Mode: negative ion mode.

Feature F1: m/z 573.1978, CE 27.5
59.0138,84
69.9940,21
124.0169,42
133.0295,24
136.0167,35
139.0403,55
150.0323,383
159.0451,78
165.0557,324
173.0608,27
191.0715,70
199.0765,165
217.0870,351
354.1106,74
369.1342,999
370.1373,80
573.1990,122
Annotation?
Likely formula C29H34O12 ([M-H]-, ion C29H33O12-).
Annotated peaks: 573.1990: C29H33O12- precursor; 217.0870: C13H13O3-; 199.0765: C13H11O2-; 191.0715: C11H11O3-; 165.0557: C9H9O3-; 159.0451: C10H7O2-; 150.0323: C8H6O3-•; 139.0403: C7H7O3-; 59.0138: C2H3O2-

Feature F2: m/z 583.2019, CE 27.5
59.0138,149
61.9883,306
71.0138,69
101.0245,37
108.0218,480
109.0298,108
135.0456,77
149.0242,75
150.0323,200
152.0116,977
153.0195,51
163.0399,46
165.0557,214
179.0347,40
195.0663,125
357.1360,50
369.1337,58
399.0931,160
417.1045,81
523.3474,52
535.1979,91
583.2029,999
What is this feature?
Ion formula probably C27H35O14-.
Annotated peaks: 583.2029: C27H35O14- precursor; 417.1045: C17H21O12-; 357.1360: C20H21O6-; 195.0663: C10H11O4-; 179.0347: C9H7O4-; 165.0557: C9H9O3-; 163.0399: C9H7O3-; 153.0195: C7H5O4-; 152.0116: C7H4O4-•; 150.0323: C8H6O3-•; 149.0242: C8H5O3-; 135.0456: C8H7O2-; 109.0298: C6H5O2-; 108.0218: C6H4O2-•; 71.0138: C3H3O2-; 59.0138: C2H3O2-

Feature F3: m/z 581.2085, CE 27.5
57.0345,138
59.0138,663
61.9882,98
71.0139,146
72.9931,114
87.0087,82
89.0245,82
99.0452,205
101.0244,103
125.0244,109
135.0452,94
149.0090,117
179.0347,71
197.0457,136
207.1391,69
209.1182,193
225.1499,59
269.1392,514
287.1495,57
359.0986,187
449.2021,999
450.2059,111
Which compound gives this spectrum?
Fragments with one fitting formula: 125.0244 C6H5O3-, 101.0244 C4H5O3-, 99.0452 C5H7O2-, 89.0245 C3H5O3-, 87.0087 C3H3O3-, 72.9931 C2HO3-, 71.0139 C3H3O2-, 59.0138 C2H3O2-, 57.0345 C3H5O-.

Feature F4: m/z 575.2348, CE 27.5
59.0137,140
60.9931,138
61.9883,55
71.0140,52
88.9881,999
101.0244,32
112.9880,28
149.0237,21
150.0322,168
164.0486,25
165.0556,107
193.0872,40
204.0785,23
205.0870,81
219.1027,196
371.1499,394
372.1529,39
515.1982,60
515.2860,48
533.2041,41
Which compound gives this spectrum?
Ion formula probably C26H39O14-.
Annotated peaks: 219.1027: C13H15O3-; 205.0870: C12H13O3-; 193.0872: C11H13O3-; 165.0556: C9H9O3-; 150.0322: C8H6O3-•; 88.9881: C2HO4-; 71.0140: C3H3O2-; 60.9931: CHO3-; 59.0137: C2H3O2-

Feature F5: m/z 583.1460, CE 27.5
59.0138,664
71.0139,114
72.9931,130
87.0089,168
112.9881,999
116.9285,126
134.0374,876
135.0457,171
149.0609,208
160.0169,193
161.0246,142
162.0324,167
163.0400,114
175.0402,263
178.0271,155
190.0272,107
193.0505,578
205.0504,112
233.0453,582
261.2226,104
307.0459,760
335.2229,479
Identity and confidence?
Ion formula probably C29H27O13-.
Annotated peaks: 307.0459: C14H11O8-; 233.0453: C12H9O5-; 205.0504: C11H9O4-; 193.0505: C10H9O4-; 190.0272: C10H6O4-•; 178.0271: C9H6O4-•; 175.0402: C10H7O3-; 163.0400: C9H7O3-; 162.0324: C9H6O3-•; 161.0246: C9H5O3-; 149.0609: C9H9O2-; 135.0457: C8H7O2-; 134.0374: C8H6O2-•; 112.9881: C4HO4-; 87.0089: C3H3O3-; 72.9931: C2HO3-; 71.0139: C3H3O2-; 59.0138: C2H3O2-

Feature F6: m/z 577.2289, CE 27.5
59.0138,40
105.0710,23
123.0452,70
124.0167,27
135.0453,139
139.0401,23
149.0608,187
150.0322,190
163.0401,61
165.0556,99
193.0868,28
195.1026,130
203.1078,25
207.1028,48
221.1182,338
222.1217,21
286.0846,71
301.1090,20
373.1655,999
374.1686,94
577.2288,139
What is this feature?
Ion formula probably C29H37O12-.

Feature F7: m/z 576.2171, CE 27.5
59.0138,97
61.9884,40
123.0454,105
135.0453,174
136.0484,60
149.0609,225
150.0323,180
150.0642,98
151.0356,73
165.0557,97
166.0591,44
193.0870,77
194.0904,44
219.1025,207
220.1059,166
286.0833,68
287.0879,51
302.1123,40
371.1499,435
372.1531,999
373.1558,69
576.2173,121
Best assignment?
Fragments with one fitting formula: 123.0454 C7H7O2-, 59.0138 C2H3O2-.

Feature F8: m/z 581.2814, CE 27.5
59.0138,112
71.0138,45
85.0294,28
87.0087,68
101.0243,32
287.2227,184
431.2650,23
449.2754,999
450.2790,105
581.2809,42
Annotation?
Composition C26H45O14-; not identified further.

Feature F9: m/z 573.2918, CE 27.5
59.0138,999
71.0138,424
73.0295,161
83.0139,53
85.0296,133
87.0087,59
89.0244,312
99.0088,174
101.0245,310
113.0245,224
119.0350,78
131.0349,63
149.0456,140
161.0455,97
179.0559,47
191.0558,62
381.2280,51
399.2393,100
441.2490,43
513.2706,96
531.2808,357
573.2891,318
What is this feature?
Likely formula C28H46O12 ([M-H]-, ion C28H45O12-). Likely class: Prenol lipids.
Annotated peaks: 573.2891: C28H45O12- precursor; 513.2706: C26H41O10- (C2H4O2 lost); 399.2393: C21H35O7-; 191.0558: C7H11O6-; 179.0559: C6H11O6-; 161.0455: C6H9O5-; 149.0456: C5H9O5-; 131.0349: C5H7O4-; 119.0350: C4H7O4-; 113.0245: C5H5O3-; 101.0245: C4H5O3-; 99.0088: C4H3O3-; 89.0244: C3H5O3-; 87.0087: C3H3O3-; 85.0296: C4H5O2-; 83.0139: C4H3O2-; 73.0295: C3H5O2-; 71.0138: C3H3O2-; 59.0138: C2H3O2-

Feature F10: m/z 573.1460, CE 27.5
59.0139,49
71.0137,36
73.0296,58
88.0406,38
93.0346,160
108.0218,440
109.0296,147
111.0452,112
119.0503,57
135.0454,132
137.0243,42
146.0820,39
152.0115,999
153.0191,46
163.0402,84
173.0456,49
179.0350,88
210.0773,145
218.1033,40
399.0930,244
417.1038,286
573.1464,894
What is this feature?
Likely formula C24H30O16 ([M-H]-, ion C24H29O16-).
Annotated peaks: 573.1464: C24H29O16- precursor; 417.1038: C17H21O12-; 179.0350: C9H7O4-; 173.0456: C7H9O5-; 163.0402: C9H7O3-; 153.0191: C7H5O4-; 152.0115: C7H4O4-•; 137.0243: C7H5O3-; 135.0454: C8H7O2-; 119.0503: C8H7O-; 111.0452: C6H7O2-; 109.0296: C6H5O2-; 108.0218: C6H4O2-•; 93.0346: C6H5O-; 73.0296: C3H5O2-; 59.0139: C2H3O2-

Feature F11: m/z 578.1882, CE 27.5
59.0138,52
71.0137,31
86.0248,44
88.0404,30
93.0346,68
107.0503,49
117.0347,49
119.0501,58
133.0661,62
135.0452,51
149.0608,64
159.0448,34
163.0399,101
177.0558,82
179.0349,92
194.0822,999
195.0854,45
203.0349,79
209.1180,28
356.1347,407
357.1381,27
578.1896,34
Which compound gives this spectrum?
Fragments with one fitting formula: 119.0501 C8H7O-, 93.0346 C6H5O-, 59.0138 C2H3O2-.

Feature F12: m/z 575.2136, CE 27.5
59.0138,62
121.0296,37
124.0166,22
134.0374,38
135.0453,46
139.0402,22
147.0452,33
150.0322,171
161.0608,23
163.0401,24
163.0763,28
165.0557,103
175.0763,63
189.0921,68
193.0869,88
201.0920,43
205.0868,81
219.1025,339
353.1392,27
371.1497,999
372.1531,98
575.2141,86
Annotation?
Likely formula C29H36O12 ([M-H]-, ion C29H35O12-).

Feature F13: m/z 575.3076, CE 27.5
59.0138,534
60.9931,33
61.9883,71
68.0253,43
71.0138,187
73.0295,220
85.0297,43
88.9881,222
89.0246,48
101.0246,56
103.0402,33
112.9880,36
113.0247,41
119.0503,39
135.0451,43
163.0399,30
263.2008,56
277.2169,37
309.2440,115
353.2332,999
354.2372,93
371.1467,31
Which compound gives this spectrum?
Composition C28H47O12-; not identified further.
Annotated peaks: 309.2440: C19H33O3-; 135.0451: C8H7O2-; 113.0247: C5H5O3-; 101.0246: C4H5O3-; 89.0246: C3H5O3-; 88.9881: C2HO4-; 85.0297: C4H5O2-; 73.0295: C3H5O2-; 71.0138: C3H3O2-; 59.0138: C2H3O2-

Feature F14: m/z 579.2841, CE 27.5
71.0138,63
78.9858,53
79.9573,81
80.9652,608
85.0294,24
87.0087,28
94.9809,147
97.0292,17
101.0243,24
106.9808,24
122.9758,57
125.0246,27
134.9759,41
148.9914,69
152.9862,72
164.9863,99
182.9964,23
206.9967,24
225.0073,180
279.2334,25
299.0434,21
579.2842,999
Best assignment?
Likely the lipid SQMG 18:2 (C27H48O11S, [M-H]-).
Annotated peaks: 579.2842: C27H47O11S- precursor; 279.2334: C18H31O2-; 225.0073: C6H9O7S-; 164.9863: C4H5O5S-; 152.9862: C3H5O5S-; 148.9914: C4H5O4S-; 134.9759: C3H3O4S-; 125.0246: C6H5O3-; 122.9758: C2H3O4S-; 94.9809: CH3O3S-; 87.0087: C3H3O3-; 80.9652: HO3S-; 78.9858: CH3O2S-; 71.0138: C3H3O2-

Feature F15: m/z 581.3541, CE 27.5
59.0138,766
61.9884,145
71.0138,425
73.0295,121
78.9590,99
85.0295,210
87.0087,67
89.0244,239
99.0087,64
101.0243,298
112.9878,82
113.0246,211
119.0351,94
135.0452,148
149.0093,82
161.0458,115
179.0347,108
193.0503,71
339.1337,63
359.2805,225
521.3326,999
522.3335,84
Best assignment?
Ion formula probably C28H53O12-.
Annotated peaks: 359.2805: C20H39O5-; 193.0503: C10H9O4-; 179.0347: C9H7O4-; 161.0458: C6H9O5-; 149.0093: C4H5O6-; 135.0452: C8H7O2-; 119.0351: C4H7O4-; 113.0246: C5H5O3-; 112.9878: C4HO4-; 101.0243: C4H5O3-; 99.0087: C4H3O3-; 89.0244: C3H5O3-; 87.0087: C3H3O3-; 85.0295: C4H5O2-; 73.0295: C3H5O2-; 71.0138: C3H3O2-; 59.0138: C2H3O2-

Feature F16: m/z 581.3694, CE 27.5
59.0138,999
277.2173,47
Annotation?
Ion formula probably C32H53O9-.
Annotated peaks: 277.2173: C18H29O2-; 59.0138: C2H3O2-

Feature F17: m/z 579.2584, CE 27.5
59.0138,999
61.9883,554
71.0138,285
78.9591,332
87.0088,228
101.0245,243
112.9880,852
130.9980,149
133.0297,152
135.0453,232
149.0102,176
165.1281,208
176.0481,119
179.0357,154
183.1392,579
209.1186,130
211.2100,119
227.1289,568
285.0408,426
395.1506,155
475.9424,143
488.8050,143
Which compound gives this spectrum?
Fragments with one fitting formula: 101.0245 C4H5O3-, 87.0088 C3H3O3-, 71.0138 C3H3O2-, 59.0138 C2H3O2-.

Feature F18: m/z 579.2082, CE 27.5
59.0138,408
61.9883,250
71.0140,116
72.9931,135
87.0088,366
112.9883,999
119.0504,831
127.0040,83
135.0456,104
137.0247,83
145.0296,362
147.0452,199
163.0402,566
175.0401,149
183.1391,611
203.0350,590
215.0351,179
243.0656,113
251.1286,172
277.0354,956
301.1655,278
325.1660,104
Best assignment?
Ion formula probably C28H35O13-.
Annotated peaks: 325.1660: C17H25O6-; 301.1655: C15H25O6-; 277.0354: C13H9O7-; 215.0351: C12H7O4-; 203.0350: C11H7O4-; 183.1391: C11H19O2-; 175.0401: C10H7O3-; 163.0402: C9H7O3-; 147.0452: C9H7O2-; 145.0296: C9H5O2-; 137.0247: C7H5O3-; 135.0456: C8H7O2-; 127.0040: C5H3O4-; 119.0504: C8H7O-; 112.9883: C4HO4-; 87.0088: C3H3O3-; 72.9931: C2HO3-; 71.0140: C3H3O2-; 59.0138: C2H3O2-

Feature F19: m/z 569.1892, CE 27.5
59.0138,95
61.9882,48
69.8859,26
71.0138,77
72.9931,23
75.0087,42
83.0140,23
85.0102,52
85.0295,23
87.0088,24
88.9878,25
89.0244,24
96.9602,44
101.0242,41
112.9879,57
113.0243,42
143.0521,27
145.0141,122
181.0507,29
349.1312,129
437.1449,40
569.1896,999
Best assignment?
Fragments with one fitting formula: 113.0243 C5H5O3-, 101.0242 C4H5O3-, 89.0244 C3H5O3-, 87.0088 C3H3O3-, 85.0295 C4H5O2-, 83.0140 C4H3O2-, 75.0087 C2H3O3-, 72.9931 C2HO3-, 71.0138 C3H3O2-, 59.0138 C2H3O2-. Commonly read as 113.0243 (hexuronic acid or hexose fragment), 89.0244 (lactate), though other structures fit.

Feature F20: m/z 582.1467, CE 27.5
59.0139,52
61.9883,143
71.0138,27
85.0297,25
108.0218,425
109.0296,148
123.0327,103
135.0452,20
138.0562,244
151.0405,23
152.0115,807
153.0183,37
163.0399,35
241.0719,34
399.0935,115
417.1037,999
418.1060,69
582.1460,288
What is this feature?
Fragments with one fitting formula: 138.0562 C7H8NO2-, 109.0296 C6H5O2-, 59.0139 C2H3O2-.

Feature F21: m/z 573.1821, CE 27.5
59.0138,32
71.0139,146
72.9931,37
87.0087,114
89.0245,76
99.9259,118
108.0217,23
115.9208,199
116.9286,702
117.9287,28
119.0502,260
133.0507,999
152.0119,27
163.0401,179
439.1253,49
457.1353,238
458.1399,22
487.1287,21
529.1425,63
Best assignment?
Fragments with one fitting formula: 133.0507 C5H9O4-, 119.0502 C8H7O-, 89.0245 C3H5O3-, 87.0087 C3H3O3-, 71.0139 C3H3O2-.

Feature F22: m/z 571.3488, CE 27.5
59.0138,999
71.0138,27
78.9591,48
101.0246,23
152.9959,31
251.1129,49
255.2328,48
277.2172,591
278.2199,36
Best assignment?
Ion formula probably C30H51O10-.
Annotated peaks: 277.2172: C18H29O2-; 255.2328: C16H31O2-; 59.0138: C2H3O2-

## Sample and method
Species named by the depositors: Pterocarpus macrocarpus
Mass spectrometer: Q Exactive
Project: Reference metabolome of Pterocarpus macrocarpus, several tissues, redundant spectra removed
